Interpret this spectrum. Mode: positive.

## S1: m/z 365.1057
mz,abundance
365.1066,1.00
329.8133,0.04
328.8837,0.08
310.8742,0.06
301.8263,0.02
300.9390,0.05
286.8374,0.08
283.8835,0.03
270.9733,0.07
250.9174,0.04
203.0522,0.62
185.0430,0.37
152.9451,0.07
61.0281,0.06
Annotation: Ion formula probably C12H22NaO11+. (p = 0.69). Elutes at 1.9 min.
Peaks: m/z 365.1066 C12H22NaO11+ precursor; m/z 203.0522 C6H12NaO6+; m/z 185.0430 C6H10NaO5+; m/z 61.0281 C2H5O2+

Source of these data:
Instrument: 6545 Q-TOF LC/MS
Run type: blank
Title: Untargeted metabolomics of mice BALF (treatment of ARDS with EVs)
